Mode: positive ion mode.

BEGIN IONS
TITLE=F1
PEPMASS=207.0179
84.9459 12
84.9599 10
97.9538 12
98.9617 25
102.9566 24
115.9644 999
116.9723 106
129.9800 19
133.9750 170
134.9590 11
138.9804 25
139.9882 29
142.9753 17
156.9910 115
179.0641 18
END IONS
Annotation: Reads as inorganic or metal-containing ion. Energy setting: 30.

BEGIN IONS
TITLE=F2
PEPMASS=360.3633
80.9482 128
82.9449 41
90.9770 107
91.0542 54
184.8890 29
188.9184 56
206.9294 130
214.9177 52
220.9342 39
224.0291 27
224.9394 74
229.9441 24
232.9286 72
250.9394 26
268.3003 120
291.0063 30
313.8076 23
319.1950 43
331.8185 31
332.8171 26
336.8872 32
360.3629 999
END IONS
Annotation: Tentative composition C25H46N+. Energy setting: 25.

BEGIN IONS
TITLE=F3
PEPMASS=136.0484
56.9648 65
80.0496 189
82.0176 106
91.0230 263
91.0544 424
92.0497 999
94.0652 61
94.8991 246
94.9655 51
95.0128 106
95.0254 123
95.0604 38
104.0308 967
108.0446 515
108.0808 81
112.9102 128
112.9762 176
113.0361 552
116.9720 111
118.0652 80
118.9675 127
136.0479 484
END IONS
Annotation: Neutral losses: 3 H2O to 82.0176. Energy setting: 20.

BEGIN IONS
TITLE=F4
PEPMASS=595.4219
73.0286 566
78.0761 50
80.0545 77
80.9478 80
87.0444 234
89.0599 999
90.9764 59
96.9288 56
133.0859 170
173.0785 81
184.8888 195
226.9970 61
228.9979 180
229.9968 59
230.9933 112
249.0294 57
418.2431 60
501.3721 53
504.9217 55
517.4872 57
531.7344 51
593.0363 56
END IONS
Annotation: Low-mass fragments fit 133.0859 C6H13O3+, 89.0599 C4H9O2+, 87.0444 C4H7O2+, 73.0286 C3H5O2+. Commonly read as 133.0859 (polyethylene glycol unit), 89.0599 (polyethylene glycol unit), though other structures fit. Energy setting: 60.

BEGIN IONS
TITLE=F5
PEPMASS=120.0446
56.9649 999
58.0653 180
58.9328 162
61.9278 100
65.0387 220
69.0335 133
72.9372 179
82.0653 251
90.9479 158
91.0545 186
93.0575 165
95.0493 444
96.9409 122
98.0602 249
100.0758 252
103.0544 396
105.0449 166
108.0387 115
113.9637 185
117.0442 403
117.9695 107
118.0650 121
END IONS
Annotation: Tentative composition C7H6NO+. Some main peaks are unassigned, so the spectrum may be mixed. Energy setting: 50.

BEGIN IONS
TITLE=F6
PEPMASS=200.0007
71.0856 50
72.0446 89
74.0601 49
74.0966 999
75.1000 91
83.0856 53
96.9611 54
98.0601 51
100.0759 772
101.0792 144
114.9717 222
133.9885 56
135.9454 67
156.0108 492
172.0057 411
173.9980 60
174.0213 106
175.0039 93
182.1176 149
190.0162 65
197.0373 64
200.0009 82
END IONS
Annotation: Reads as iron adduct ion (FeC6H10NO3+). This scan alone may not settle the call. Energy setting: 25.

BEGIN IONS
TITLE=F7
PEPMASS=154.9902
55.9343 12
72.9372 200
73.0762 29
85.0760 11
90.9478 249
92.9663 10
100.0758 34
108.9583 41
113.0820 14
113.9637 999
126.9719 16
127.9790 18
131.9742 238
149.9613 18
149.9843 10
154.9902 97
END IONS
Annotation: Reads as inorganic or metal-containing ion. Energy setting: 20.

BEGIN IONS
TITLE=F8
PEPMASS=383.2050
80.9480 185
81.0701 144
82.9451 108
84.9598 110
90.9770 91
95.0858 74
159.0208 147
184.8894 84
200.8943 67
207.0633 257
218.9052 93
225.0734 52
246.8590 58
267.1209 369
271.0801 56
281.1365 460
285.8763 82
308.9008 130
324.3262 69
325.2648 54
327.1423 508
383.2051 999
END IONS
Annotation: Tentatively Tributyl citrate, CCCCOC(=O)CC(O)(CC(=O)OCCCC)C(=O)OCCCC (C18H32O7, [M+Na]+). Energy setting: 40.
Candidates for C18H32O7 [M+Na]+, with the chance of each: Tributyl citrate, CCCCOC(=O)CC(O)(CC(=O)OCCCC)C(=O)OCCCC: 0.62; none of these: 0.38
Peak assignments: 81.0701: C6H9+; 95.0858: C7H11+; 207.0633: C9H12NaO4+; 225.0734: C9H14NaO5+; 267.1209: C12H20NaO5+; 271.0801: C10H16NaO7+; 281.1365: C13H22NaO5+; 327.1423: C14H24NaO7+ (C4H8 lost); 383.2051: precursor

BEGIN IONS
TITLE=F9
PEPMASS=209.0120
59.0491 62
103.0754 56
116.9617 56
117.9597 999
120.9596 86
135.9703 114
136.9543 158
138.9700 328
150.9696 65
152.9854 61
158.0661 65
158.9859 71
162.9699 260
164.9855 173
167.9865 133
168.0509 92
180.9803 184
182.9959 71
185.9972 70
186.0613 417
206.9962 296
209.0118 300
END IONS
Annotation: Reads as inorganic or metal-containing ion. Energy setting: 20.

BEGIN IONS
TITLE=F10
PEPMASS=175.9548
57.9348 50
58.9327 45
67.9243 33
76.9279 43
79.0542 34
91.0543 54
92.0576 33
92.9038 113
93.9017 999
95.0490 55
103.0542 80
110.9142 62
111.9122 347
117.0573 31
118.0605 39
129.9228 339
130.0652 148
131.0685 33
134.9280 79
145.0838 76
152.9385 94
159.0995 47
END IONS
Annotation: Reads as inorganic or metal-containing ion. Energy setting: 60.

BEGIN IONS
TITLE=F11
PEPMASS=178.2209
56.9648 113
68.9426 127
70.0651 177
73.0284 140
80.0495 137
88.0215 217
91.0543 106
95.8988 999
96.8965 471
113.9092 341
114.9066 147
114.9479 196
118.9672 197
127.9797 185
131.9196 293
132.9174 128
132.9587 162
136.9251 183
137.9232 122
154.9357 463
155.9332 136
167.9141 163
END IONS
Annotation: Not annotated. Energy setting: 40.

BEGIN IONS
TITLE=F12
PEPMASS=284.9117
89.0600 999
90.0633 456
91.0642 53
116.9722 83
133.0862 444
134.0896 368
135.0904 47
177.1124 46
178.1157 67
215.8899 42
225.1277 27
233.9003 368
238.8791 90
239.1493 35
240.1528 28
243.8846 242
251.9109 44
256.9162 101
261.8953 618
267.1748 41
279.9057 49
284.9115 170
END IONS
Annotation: Neutral losses: CO to 256.9162. Energy setting: 20.

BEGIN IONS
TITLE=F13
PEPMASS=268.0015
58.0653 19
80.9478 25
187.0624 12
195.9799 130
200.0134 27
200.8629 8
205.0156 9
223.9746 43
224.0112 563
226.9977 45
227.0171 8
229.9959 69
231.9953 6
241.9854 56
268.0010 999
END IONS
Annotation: Formula candidates: C11H7ClNO5+ 0.18. Neutral losses: CO2 to 224.0112. Energy setting: 15.

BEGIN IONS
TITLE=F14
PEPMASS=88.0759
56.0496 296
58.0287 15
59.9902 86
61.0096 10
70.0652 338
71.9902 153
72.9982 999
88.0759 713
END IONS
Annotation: Likely formula C4H9NO ([M+H]+, ion C4H10NO+). Energy setting: 40.

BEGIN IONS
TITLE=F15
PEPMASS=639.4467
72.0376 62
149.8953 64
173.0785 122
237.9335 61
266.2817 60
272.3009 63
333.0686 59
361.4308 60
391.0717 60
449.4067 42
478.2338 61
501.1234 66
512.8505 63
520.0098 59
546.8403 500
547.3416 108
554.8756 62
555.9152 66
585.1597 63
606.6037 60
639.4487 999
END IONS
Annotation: Tentative composition C36H63O9+. This scan alone may not settle the call. Energy setting: 10.

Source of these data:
Organism listed for the study: Homo sapiens
Title: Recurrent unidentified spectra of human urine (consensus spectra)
